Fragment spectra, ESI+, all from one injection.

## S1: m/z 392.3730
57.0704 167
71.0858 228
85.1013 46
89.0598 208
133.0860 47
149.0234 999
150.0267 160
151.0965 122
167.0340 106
Composition C22H50NO4+; not identified further. Observed at 359 s.

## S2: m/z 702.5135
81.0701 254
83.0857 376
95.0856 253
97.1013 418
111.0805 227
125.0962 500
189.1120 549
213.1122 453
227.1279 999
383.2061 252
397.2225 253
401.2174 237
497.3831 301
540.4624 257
Best ion formula, uncertain: C38H72NO10+. (p = 0.83). Observed at 362 s.
Peaks: 81.0701 = C6H9+; 83.0857 = C6H11+; 95.0856 = C7H11+; 97.1013 = C7H13+; 111.0805 = C7H11O+; 189.1120 = C9H17O4+; 213.1122 = C11H17O4+; 227.1279 = C12H19O4+; 383.2061 = C20H31O7+; 401.2174 = C20H33O8+; 497.3831 = C29H53O6+; 540.4624 = C32H62NO5+

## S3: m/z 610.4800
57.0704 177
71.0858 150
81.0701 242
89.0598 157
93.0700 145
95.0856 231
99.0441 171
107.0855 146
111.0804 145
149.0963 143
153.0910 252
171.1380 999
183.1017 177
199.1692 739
Ranked ion formulas (unconfirmed): C39H64NO4+, score 0.23. Small ions: 107.0855 C8H11+, 95.0856 C7H11+, 93.0700 C7H9+, 89.0598 C4H9O2+, 81.0701 C6H9+, 71.0858 C5H11+, 57.0704 C4H9+. Often a marker: 89.0598 (polyethylene glycol unit); isomers are possible. Observed at 355 s.

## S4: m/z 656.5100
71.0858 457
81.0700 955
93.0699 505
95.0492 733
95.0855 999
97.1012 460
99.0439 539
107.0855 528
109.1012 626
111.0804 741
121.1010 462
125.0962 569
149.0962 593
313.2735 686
[M+NH4]+ of C37H66O8; a weak lead is Squamostatin-A, CCCCCCC(O)CCCC(O)C1CCC(C(O)CCC(O)C2CCC(CCCCCCCCCC3=CC(C)OC3=O)O2)O1 or something close to it. Class: Fatty Acyls. (p = 0.51). Observed at 364 s.
Peaks: 71.0858 = C5H11+; 81.0700 = C6H9+; 93.0699 = C7H9+; 95.0492 = C6H7O+; 95.0855 = C7H11+; 97.1012 = C7H13+; 99.0439 = C5H7O2+; 107.0855 = C8H11+; 109.1012 = C8H13+; 111.0804 = C7H11O+; 313.2735 = C19H37O3+

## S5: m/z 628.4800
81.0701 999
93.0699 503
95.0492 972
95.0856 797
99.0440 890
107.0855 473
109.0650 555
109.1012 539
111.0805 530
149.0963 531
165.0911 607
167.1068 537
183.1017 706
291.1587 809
Best ion formula, uncertain: C35H66NO8+. (p = 0.64). Observed at 358 s.
Peaks: 81.0701 = C6H9+; 93.0699 = C7H9+; 95.0492 = C6H7O+; 95.0856 = C7H11+; 99.0440 = C5H7O2+; 107.0855 = C8H11+; 109.0650 = C7H9O+; 109.1012 = C8H13+; 111.0805 = C7H11O+; 165.0911 = C10H13O2+; 167.1068 = C10H15O2+; 183.1017 = C10H15O3+; 291.1587 = C17H23O4+

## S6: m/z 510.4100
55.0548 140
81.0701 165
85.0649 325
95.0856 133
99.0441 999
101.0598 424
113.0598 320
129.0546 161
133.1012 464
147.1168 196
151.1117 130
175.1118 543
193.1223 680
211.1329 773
Small ions: 147.1168 C11H15+, 95.0856 C7H11+, 85.0649 C5H9O+, 81.0701 C6H9+, 55.0548 C4H7+. Observed at 362 s.

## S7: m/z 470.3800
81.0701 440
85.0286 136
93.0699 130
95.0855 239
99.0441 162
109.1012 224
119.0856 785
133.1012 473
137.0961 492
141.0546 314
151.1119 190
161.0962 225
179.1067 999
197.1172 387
Small ions: 119.0856 C9H11+, 109.1012 C8H13+, 95.0855 C7H11+, 93.0699 C7H9+, 85.0286 C4H5O2+, 81.0701 C6H9+. Observed at 356 s.

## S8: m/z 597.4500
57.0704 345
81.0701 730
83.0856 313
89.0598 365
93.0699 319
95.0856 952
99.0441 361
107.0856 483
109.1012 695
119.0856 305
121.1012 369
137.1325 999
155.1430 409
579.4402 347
Best ion formula, uncertain: C38H61O5+. Another ion of the same compound would help confirm this. (p = 0.89). Observed at 359 s.
Peaks: 57.0704 = C4H9+; 81.0701 = C6H9+; 83.0856 = C6H11+; 93.0699 = C7H9+; 95.0856 = C7H11+; 99.0441 = C5H7O2+; 107.0856 = C8H11+; 109.1012 = C8H13+; 119.0856 = C9H11+; 137.1325 = C10H17+; 155.1430 = C10H19O+; 579.4402 = C38H59O4+ (loss of H2O)

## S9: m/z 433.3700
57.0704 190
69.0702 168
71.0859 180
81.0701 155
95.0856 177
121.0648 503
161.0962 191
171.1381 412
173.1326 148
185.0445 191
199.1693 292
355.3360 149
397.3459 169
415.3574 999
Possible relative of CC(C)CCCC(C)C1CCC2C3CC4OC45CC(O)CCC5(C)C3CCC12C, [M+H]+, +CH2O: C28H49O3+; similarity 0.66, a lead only. Ranked ion formulas (unconfirmed): C28H49O3+, score 0.84. If C28H49O3+: assigned ions: 415.3574 C28H47O2+, 397.3459 C28H45O+, 355.3360 C26H43+, 199.1693 C12H23O2+, 173.1326 C13H17+, 171.1381 C10H19O2+, 161.0962 C11H13O+, 121.0648 C8H9O+, 95.0856 C7H11+, 81.0701 C6H9+, 71.0859 C5H11+, 69.0702 C5H9+, 57.0704 C4H9+. Observed at 361 s.

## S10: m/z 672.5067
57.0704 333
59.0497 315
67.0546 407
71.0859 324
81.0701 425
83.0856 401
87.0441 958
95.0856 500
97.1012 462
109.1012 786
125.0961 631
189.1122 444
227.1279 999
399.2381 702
Best ion formula, uncertain: C37H70NO9+. Observed at 363 s.
Peaks: 57.0704 = C4H9+; 59.0497 = C3H7O+; 67.0546 = C5H7+; 71.0859 = C5H11+; 81.0701 = C6H9+; 83.0856 = C6H11+; 87.0441 = C4H7O2+; 95.0856 = C7H11+; 97.1012 = C7H13+; 109.1012 = C8H13+; 189.1122 = C9H17O4+; 227.1279 = C12H19O4+; 399.2381 = C21H35O7+

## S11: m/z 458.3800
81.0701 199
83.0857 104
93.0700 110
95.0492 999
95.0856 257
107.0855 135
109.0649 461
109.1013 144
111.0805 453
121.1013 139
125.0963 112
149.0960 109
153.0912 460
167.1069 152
Best ion formula, uncertain: C24H53NNaO5+. Another ion of the same compound would help confirm this. (p = 0.74). Observed at 355 s.
Peaks: 81.0701 = C6H9+; 83.0857 = C6H11+; 93.0700 = C7H9+; 95.0492 = C6H7O+; 95.0856 = C7H11+; 107.0855 = C8H11+; 109.0649 = C7H9O+; 109.1013 = C8H13+; 111.0805 = C7H11O+; 153.0912 = C9H13O2+; 167.1069 = C10H15O2+

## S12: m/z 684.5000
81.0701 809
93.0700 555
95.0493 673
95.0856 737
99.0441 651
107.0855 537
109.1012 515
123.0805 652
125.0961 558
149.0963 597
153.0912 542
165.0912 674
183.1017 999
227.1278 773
Ranked ion formulas (unconfirmed): C45H66NO4+, score 0.13. Small ions: 109.1012 C8H13+, 107.0855 C8H11+, 95.0856 C7H11+, 93.0700 C7H9+, 81.0701 C6H9+. Observed at 357 s.

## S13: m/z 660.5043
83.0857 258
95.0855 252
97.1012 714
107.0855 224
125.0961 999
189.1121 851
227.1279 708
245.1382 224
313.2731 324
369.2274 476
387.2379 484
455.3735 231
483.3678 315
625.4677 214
Best ion formula, uncertain: C36H70NO9+. Observed at 358 s.
Peaks: 83.0857 = C6H11+; 95.0855 = C7H11+; 97.1012 = C7H13+; 107.0855 = C8H11+; 189.1121 = C9H17O4+; 227.1279 = C12H19O4+; 245.1382 = C12H21O5+; 313.2731 = C19H37O3+; 387.2379 = C20H35O7+; 455.3735 = C27H51O5+; 483.3678 = C28H51O6+; 625.4677 = C36H65O8+ (loss of H2O + NH3)

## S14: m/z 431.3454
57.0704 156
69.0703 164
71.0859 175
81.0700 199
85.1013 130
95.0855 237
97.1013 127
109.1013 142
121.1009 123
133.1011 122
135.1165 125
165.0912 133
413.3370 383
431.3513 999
Ranked ion formulas (unconfirmed): C23H47N2O5+, score 0.88. If right, neutral C23H46N2O5, [M+H]+. If C23H47N2O5+: main product ions: 413.3370 C23H45N2O4+, 165.0912 C10H13O2+, 135.1165 C10H15+, 109.1013 C8H13+, 97.1013 C7H13+, 95.0855 C7H11+, 85.1013 C6H13+, 81.0700 C6H9+, 71.0859 C5H11+, 69.0703 C5H9+, 57.0704 C4H9+. Neutral losses: H2O to 413.3370. Observed at 363 s.

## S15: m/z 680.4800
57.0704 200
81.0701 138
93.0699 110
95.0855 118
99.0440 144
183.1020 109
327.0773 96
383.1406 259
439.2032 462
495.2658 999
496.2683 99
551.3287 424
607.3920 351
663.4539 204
[M+NH4]+ of C42H63O4P; a weak lead is Tris(2,4-di-tert-butylphenyl)phosphate, CC(C)(C)c1ccc(OP(=O)(Oc2ccc(C(C)(C)C)cc2C(C)(C)C)Oc2ccc(C(C)(C)C)cc2C(C)(C)C)c(C(C)(C)C)c1 or something close to it. (p = 0.58). Observed at 359 s.
Peaks: 57.0704 = C4H9+; 81.0701 = C6H9+; 93.0699 = C7H9+; 95.0855 = C7H11+; 327.0773 = C18H16O4P+; 383.1406 = C22H24O4P+; 439.2032 = C26H32O4P+; 495.2658 = C30H40O4P+; 551.3287 = C34H48O4P+; 607.3920 = C38H56O4P+ (loss of C4H11N); 663.4539 = C42H64O4P+ (loss of NH3)
Candidates for C42H63O4P [M+NH4]+, with the chance of each: Tris(2,4-di-tert-butylphenyl)phosphate, CC(C)(C)c1ccc(OP(=O)(Oc2ccc(C(C)(C)C)cc2C(C)(C)C)Oc2ccc(C(C)(C)C)cc2C(C)(C)C)c(C(C)(C)C)c1, p=0.43; none of these, p=0.57

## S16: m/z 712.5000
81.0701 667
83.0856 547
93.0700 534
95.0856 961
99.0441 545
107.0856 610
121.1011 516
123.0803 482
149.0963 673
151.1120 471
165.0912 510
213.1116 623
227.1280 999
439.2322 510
Likely formula C39H66O10 ([M+NH4]+, ion C39H70NO10+). (p = 0.78). Observed at 357 s.
Peaks: 81.0701 = C6H9+; 83.0856 = C6H11+; 93.0700 = C7H9+; 95.0856 = C7H11+; 99.0441 = C5H7O2+; 107.0856 = C8H11+; 151.1120 = C10H15O+; 165.0912 = C10H13O2+; 213.1116 = C11H17O4+; 227.1280 = C12H19O4+; 439.2322 = C23H35O8+

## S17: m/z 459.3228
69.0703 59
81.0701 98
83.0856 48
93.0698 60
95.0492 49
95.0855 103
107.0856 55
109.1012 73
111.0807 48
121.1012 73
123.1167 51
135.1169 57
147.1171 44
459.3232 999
Best ion formula, uncertain: C30H44NaO2+. Another ion of the same compound would help confirm this. (p = 0.86). Observed at 358 s.
Peaks: 69.0703 = C5H9+; 81.0701 = C6H9+; 83.0856 = C6H11+; 93.0698 = C7H9+; 95.0492 = C6H7O+; 95.0855 = C7H11+; 107.0856 = C8H11+; 109.1012 = C8H13+; 111.0807 = C7H11O+; 123.1167 = C9H15+; 135.1169 = C10H15+; 147.1171 = C11H15+; 459.3232 = precursor

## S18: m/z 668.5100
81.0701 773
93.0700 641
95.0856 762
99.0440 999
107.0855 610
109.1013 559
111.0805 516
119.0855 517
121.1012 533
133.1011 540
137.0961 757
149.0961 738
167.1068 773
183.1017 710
Likely formula C38H66O8 ([M+NH4]+, ion C38H70NO8+). (p = 0.77). Observed at 363 s.
Peaks: 81.0701 = C6H9+; 93.0700 = C7H9+; 95.0856 = C7H11+; 99.0440 = C5H7O2+; 107.0855 = C8H11+; 109.1013 = C8H13+; 111.0805 = C7H11O+; 119.0855 = C9H11+; 137.0961 = C9H13O+; 167.1068 = C10H15O2+; 183.1017 = C10H15O3+

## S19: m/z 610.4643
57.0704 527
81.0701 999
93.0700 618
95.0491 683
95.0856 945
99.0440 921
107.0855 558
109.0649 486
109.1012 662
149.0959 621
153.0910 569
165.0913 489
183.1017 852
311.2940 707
Likely formula C35H60O7 ([M+NH4]+, ion C35H64NO7+). (p = 0.73). Observed at 357 s.
Peaks: 57.0704 = C4H9+; 81.0701 = C6H9+; 93.0700 = C7H9+; 95.0491 = C6H7O+; 95.0856 = C7H11+; 99.0440 = C5H7O2+; 107.0855 = C8H11+; 109.0649 = C7H9O+; 109.1012 = C8H13+; 153.0910 = C9H13O2+; 165.0913 = C10H13O2+; 183.1017 = C10H15O3+; 311.2940 = C20H39O2+
Candidates for C35H60O7 [M+NH4]+, with the chance of each: CCCCCCCCCCCCC(O)C1CCC(C(O)CCCCC(=O)CC2CCCC(CC3=CC(C)OC3=O)O2)O1, p=0.19; CCCCCCCCCCCCC(O)C1CCC(C(O)CCCCCC(=O)C=CCCC(O)CC2=CC(C)OC2=O)O1, p=0.03; none of these, p=0.78

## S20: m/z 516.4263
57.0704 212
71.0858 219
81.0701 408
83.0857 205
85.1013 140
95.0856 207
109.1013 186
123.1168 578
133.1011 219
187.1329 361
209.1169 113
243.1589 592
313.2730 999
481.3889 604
Best ion formula, uncertain: C29H58NO6+. Observed at 358 s.
Peaks: 57.0704 = C4H9+; 71.0858 = C5H11+; 81.0701 = C6H9+; 83.0857 = C6H11+; 85.1013 = C6H13+; 95.0856 = C7H11+; 109.1013 = C8H13+; 123.1168 = C9H15+; 187.1329 = C10H19O3+; 209.1169 = C12H17O3+; 243.1589 = C13H23O4+; 313.2730 = C19H37O3+; 481.3889 = C29H53O5+ (loss of H2O + NH3)

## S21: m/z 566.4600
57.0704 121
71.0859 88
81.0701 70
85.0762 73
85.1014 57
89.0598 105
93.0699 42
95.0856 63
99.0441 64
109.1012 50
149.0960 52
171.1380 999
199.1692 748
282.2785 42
Likely formula C30H60O8 ([M+NH4]+, ion C30H64NO8+). (p = 0.80). Observed at 356 s.
Peaks: 57.0704 = C4H9+; 71.0859 = C5H11+; 81.0701 = C6H9+; 85.1014 = C6H13+; 93.0699 = C7H9+; 95.0856 = C7H11+; 99.0441 = C5H7O2+; 109.1012 = C8H13+; 171.1380 = C10H19O2+; 199.1692 = C12H23O2+; 282.2785 = C18H36NO+
Candidates for C30H60O8 [M+NH4]+, with the chance of each: CCCCCCCCCC(=O)OCCOCCOCCOCCOCCOCCOCCCCCCCC, p=0.23; CCCCCCCCCCOCCOCCOCCOCCOCCOCCOC(=O)CCCCCCC, p=0.20; none of these, p=0.57

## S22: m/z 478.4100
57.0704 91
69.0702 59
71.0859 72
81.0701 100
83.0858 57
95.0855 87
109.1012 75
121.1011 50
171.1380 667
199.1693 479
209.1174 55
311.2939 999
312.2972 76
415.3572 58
Likely formula C26H52O6 ([M+NH4]+, ion C26H56NO6+). Class: Fatty Acyls. (p = 0.96). Observed at 360 s.
Peaks: 57.0704 = C4H9+; 69.0702 = C5H9+; 71.0859 = C5H11+; 81.0701 = C6H9+; 83.0858 = C6H11+; 95.0855 = C7H11+; 109.1012 = C8H13+; 171.1380 = C10H19O2+; 199.1693 = C12H23O2+; 209.1174 = C12H17O3+
Candidates for C26H52O6 [M+NH4]+, with the chance of each: 2-[2-[2-(2-octoxyethoxy)ethoxy]ethoxy]ethyl decanoate, CCCCCCCCCC(=O)OCCOCCOCCOCCOCCCCCCCC, p=0.08; 2-[2-[2-(2-hydroxyethoxy)ethoxy]ethoxy]ethyl octadecanoate, CCCCCCCCCCCCCCCCCC(=O)OCCOCCOCCOCCO, p=0.06; 2-[2-[2-(2-decoxyethoxy)ethoxy]ethoxy]ethyl octanoate, CCCCCCCCCCOCCOCCOCCOCCOC(=O)CCCCCCC, p=0.04; none of these, p=0.82

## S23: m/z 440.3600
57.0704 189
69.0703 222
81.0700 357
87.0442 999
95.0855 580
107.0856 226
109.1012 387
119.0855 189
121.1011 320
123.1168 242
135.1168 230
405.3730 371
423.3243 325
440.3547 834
Small ions: 135.1168 C10H15+, 123.1168 C9H15+, 119.0855 C9H11+, 109.1012 C8H13+, 107.0856 C8H11+, 95.0855 C7H11+, 87.0442 C4H7O2+, 81.0700 C6H9+, 69.0703 C5H9+, 57.0704 C4H9+. Observed at 358 s.

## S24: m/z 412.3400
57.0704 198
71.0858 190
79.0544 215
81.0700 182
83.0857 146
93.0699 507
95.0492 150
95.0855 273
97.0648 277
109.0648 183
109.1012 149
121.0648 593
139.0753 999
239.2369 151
Ranked ion formulas (unconfirmed): C24H46NO4+, score 0.45. Small ions: 109.1012 C8H13+, 95.0855 C7H11+, 93.0699 C7H9+, 83.0857 C6H11+, 81.0700 C6H9+, 79.0544 C6H7+, 71.0858 C5H11+, 57.0704 C4H9+. Observed at 360 s.

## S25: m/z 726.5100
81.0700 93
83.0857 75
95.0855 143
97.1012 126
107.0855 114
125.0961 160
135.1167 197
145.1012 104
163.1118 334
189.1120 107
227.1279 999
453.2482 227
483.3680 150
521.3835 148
Likely formula C40H68O10 ([M+NH4]+, ion C40H72NO10+). (p = 0.81). Observed at 359 s.
Peaks: 81.0700 = C6H9+; 83.0857 = C6H11+; 95.0855 = C7H11+; 97.1012 = C7H13+; 107.0855 = C8H11+; 135.1167 = C10H15+; 145.1012 = C11H13+; 163.1118 = C11H15O+; 189.1120 = C9H17O4+; 227.1279 = C12H19O4+; 453.2482 = C24H37O8+; 483.3680 = C28H51O6+; 521.3835 = C31H53O6+

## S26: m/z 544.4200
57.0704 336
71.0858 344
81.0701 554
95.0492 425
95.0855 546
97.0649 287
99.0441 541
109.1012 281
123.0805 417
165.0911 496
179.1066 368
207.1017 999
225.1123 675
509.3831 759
Likely formula C30H54O7 ([M+NH4]+, ion C30H58NO7+). (p = 0.83). Observed at 358 s.
Peaks: 57.0704 = C4H9+; 71.0858 = C5H11+; 81.0701 = C6H9+; 95.0492 = C6H7O+; 95.0855 = C7H11+; 97.0649 = C6H9O+; 99.0441 = C5H7O2+; 109.1012 = C8H13+; 165.0911 = C10H13O2+; 179.1066 = C11H15O2+; 207.1017 = C12H15O3+; 225.1123 = C12H17O4+; 509.3831 = C30H53O6+ (loss of H2O + NH3)

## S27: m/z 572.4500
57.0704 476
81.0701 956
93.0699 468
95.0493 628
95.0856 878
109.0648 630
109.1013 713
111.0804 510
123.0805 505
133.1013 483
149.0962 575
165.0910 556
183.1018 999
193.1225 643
Likely formula C32H58O7 ([M+NH4]+, ion C32H62NO7+). Class: Glycerolipids. This scan alone may not settle the call. (p = 0.83). Observed at 364 s.
Peaks: 57.0704 = C4H9+; 81.0701 = C6H9+; 93.0699 = C7H9+; 95.0493 = C6H7O+; 95.0856 = C7H11+; 109.0648 = C7H9O+; 109.1013 = C8H13+; 111.0804 = C7H11O+; 165.0910 = C10H13O2+; 183.1018 = C10H15O3+; 193.1225 = C12H17O2+

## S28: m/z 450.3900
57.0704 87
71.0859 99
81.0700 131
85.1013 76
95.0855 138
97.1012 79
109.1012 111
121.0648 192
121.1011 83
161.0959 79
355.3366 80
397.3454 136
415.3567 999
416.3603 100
Small ions: 109.1012 C8H13+, 97.1012 C7H13+, 95.0855 C7H11+, 85.1013 C6H13+, 81.0700 C6H9+, 71.0859 C5H11+, 57.0704 C4H9+. Observed at 362 s.

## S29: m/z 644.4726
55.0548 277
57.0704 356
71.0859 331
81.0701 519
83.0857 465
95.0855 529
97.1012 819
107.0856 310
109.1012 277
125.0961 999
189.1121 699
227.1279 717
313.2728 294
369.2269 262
Likely formula C35H62O9 ([M+NH4]+, ion C35H66NO9+). This scan alone may not settle the call. (p = 0.71). Observed at 357 s.
Peaks: 55.0548 = C4H7+; 57.0704 = C4H9+; 71.0859 = C5H11+; 81.0701 = C6H9+; 83.0857 = C6H11+; 95.0855 = C7H11+; 97.1012 = C7H13+; 107.0856 = C8H11+; 109.1012 = C8H13+; 189.1121 = C9H17O4+; 227.1279 = C12H19O4+; 313.2728 = C19H37O3+; 369.2269 = C20H33O6+

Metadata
Sample origin: Homo sapiens
MS platform: Q Exactive
Preparation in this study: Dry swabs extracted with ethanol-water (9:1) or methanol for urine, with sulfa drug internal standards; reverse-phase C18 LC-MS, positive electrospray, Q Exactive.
Sample: method: C18 positive ESI, Q Exactive; extract: ethanol-water (9:1); clinical group: healthy; material: oral cavity
Title: Amerindians UrbanizationGradient
Tags: feces, urine, skin, urban
